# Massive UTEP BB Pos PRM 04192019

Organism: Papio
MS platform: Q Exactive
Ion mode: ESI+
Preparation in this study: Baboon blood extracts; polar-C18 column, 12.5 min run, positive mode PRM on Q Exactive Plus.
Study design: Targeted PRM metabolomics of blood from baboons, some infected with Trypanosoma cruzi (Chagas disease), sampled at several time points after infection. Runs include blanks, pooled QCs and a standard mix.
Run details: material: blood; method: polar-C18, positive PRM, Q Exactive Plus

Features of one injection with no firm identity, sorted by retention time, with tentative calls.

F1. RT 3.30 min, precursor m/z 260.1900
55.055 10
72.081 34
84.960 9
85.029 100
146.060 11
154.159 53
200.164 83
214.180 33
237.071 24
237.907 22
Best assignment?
Small ions: 154.159 C10H20N+, 72.081 C4H10N+, 55.055 C4H7+.

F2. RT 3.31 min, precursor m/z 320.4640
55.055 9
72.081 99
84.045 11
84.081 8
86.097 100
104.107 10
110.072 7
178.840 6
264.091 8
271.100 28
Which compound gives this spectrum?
Small ions: 104.107 C5H14NO+, 86.097 C5H12N+, 84.081 C5H10N+, 84.045 C4H6NO+, 72.081 C4H10N+, 55.055 C4H7+. Often a marker: 86.097 (leucine or isoleucine immonium); isomers are possible.

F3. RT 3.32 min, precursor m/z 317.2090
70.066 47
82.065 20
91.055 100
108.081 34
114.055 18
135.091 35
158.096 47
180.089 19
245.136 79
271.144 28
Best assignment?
Small ions: 114.055 C5H8NO2+, 108.081 C7H10N+, 91.055 C7H7+, 82.065 C5H8N+, 70.066 C4H8N+. Often a marker: 91.055 (benzyl or tropylium), 70.066 (proline immonium); isomers are possible.

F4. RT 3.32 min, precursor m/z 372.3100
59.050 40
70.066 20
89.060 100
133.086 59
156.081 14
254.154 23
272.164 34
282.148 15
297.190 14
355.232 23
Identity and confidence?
Best ion formula, uncertain: C21H42NO4+.
Assigned peaks: 59.050: C3H7O+ | 70.066: C4H8N+

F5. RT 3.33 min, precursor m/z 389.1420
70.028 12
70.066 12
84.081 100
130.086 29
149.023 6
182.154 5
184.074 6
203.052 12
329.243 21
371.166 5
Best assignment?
Small ions: 84.081 C5H10N+, 70.066 C4H8N+, 70.028 C3H4NO+. Often a marker: 84.081 (lysine or pipecolate immonium); isomers are possible.

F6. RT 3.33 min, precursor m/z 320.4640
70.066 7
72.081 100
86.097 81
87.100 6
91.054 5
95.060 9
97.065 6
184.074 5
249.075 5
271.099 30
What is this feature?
Small ions: 91.054 C7H7+, 86.097 C5H12N+, 72.081 C4H10N+, 70.066 C4H8N+.

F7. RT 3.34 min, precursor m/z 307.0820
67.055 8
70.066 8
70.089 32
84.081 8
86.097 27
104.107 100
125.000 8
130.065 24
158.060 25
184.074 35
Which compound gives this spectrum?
Small ions: 104.107 C5H14NO+, 86.097 C5H12N+, 84.081 C5H10N+, 70.066 C4H8N+, 67.055 C5H7+. Often a marker: 104.107 (choline); isomers are possible.

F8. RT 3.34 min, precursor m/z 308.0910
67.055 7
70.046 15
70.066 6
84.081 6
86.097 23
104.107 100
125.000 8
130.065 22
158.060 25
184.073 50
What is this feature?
Small ions: 104.107 C5H14NO+, 86.097 C5H12N+, 84.081 C5H10N+, 70.066 C4H8N+, 67.055 C5H7+. Often a marker: 104.107 (choline); isomers are possible.

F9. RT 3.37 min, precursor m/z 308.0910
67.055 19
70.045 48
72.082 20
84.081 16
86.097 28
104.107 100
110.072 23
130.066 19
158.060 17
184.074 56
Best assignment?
Small ions: 130.066 C9H8N+, 104.107 C5H14NO+, 86.097 C5H12N+, 84.081 C5H10N+, 72.082 C4H10N+, 67.055 C5H7+. Often a marker: 130.066 (indole methylene), 104.107 (choline), 84.081 (lysine or pipecolate immonium); isomers are possible.

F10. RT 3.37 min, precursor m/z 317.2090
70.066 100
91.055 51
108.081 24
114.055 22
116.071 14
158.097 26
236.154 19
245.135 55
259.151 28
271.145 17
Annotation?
Small ions: 116.071 C5H10NO2+, 114.055 C5H8NO2+, 108.081 C7H10N+, 91.055 C7H7+, 70.066 C4H8N+. Often a marker: 91.055 (benzyl or tropylium), 70.066 (proline immonium); isomers are possible.

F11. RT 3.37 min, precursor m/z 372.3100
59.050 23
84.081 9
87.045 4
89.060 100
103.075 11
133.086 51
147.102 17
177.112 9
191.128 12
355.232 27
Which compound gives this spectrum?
Best ion formula, uncertain: C21H42NO4+.
Assigned peaks: 59.050: C3H7O+ | 84.081: C5H10N+ | 103.075: C5H11O2+ | 147.102: C7H15O3+ | 191.128: C9H19O4+

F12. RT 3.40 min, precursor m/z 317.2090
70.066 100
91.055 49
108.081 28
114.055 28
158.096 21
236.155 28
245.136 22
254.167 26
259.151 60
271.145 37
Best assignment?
Best ion formula, uncertain: C15H29N2O5+. This ion alone may not settle the call.
Assigned peaks: 70.066: C4H8N+ | 91.055: C7H7+ | 108.081: C7H10N+ | 114.055: C5H8NO2+ | 158.096: C11H12N+

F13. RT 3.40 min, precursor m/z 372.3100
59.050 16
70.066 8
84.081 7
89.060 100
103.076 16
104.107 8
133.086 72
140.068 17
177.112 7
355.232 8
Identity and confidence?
Best ion formula, uncertain: C21H42NO4+.
Assigned peaks: 59.050: C3H7O+ | 70.066: C4H8N+ | 84.081: C5H10N+ | 103.076: C5H11O2+ | 104.107: C5H14NO+

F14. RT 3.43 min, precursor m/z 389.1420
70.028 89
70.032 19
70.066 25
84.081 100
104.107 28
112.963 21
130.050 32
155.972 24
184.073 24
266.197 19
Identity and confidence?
Small ions: 104.107 C5H14NO+, 84.081 C5H10N+, 70.066 C4H8N+, 70.028 C3H4NO+. Often a marker: 104.107 (choline), 84.081 (lysine or pipecolate immonium), 70.066 (proline immonium); isomers are possible.

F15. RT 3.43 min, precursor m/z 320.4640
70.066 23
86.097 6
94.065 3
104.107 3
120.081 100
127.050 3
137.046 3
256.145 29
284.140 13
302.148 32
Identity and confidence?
Small ions: 120.081 C8H10N+, 86.097 C5H12N+, 70.066 C4H8N+. Often a marker: 120.081 (phenylalanine immonium), 70.066 (proline immonium); isomers are possible.

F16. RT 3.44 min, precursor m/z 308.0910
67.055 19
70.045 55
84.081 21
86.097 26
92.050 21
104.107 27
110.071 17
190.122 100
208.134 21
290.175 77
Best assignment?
Best ion formula, uncertain: C17H11N5Na+. A better scan would help confirm this.

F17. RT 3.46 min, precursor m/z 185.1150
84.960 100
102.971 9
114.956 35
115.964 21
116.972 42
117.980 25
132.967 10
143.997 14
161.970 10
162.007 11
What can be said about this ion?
Reads as inorganic or metal-containing ion. A better scan would help confirm this.

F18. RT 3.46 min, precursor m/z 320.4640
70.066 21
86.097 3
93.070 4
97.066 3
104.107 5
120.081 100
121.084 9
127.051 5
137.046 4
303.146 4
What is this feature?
Small ions: 120.081 C8H10N+, 70.066 C4H8N+. Often a marker: 120.081 (phenylalanine immonium), 70.066 (proline immonium); isomers are possible.

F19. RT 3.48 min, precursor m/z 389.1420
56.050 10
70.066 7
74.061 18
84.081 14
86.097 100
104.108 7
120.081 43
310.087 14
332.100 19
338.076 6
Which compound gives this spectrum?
Small ions: 104.108 C5H14NO+, 86.097 C5H12N+, 84.081 C5H10N+, 74.061 C3H8NO+, 70.066 C4H8N+, 56.050 C3H6N+.

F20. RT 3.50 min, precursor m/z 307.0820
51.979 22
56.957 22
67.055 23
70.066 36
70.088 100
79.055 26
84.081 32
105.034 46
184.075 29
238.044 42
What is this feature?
Small ions: 84.081 C5H10N+, 79.055 C6H7+, 70.066 C4H8N+, 67.055 C5H7+. Often a marker: 84.081 (lysine or pipecolate immonium), 70.066 (proline immonium); isomers are possible.

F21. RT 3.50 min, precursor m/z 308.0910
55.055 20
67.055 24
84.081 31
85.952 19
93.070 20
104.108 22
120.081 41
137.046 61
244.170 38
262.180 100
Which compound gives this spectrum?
Best ion formula, uncertain: C17H11N5Na+. A better scan would help confirm this.

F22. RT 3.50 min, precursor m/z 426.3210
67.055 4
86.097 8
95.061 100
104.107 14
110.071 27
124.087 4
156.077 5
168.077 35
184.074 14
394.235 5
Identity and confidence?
Small ions: 104.107 C5H14NO+, 95.061 C5H7N2+, 86.097 C5H12N+.

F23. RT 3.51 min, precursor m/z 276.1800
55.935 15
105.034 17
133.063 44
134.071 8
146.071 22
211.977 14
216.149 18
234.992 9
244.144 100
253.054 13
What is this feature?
No confident match or formula.

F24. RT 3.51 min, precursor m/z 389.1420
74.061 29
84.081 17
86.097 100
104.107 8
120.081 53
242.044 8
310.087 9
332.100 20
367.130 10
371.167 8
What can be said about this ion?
Small ions: 120.081 C8H10N+, 104.107 C5H14NO+, 86.097 C5H12N+, 84.081 C5H10N+, 74.061 C3H8NO+. Often a marker: 120.081 (phenylalanine immonium), 84.081 (lysine or pipecolate immonium); isomers are possible.

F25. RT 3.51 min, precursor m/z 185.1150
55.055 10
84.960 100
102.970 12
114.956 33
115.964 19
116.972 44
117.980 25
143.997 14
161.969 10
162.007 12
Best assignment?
Reads as inorganic or metal-containing ion. A better scan would help confirm this.

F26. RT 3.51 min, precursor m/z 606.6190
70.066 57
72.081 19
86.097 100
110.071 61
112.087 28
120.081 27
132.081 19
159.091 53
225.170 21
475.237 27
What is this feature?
Ranked ion formulas (unconfirmed): C40H80NO2+ 0.57. Assuming C40H80NO2+: main product ions: 120.081 C8H10N+, 86.097 C5H12N+, 72.081 C4H10N+, 70.066 C4H8N+.

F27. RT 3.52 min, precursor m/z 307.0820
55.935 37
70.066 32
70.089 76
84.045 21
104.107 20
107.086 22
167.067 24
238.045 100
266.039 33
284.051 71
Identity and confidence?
Small ions: 107.086 C8H11+, 104.107 C5H14NO+, 84.045 C4H6NO+, 70.066 C4H8N+. Often a marker: 104.107 (choline), 84.045 (glutamate or glutamine fragment), 70.066 (proline immonium); isomers are possible.

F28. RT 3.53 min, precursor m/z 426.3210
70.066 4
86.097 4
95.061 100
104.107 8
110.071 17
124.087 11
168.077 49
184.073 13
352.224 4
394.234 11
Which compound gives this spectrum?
Small ions: 104.107 C5H14NO+, 95.061 C5H7N2+.

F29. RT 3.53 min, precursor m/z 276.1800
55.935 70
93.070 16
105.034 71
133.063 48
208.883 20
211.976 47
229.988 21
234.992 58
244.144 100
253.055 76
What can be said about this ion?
Small ions: 93.070 C7H9+.

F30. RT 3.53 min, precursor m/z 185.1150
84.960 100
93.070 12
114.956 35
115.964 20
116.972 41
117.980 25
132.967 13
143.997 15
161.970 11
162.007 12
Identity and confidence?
Reads as inorganic or metal-containing ion. A better scan would help confirm this.
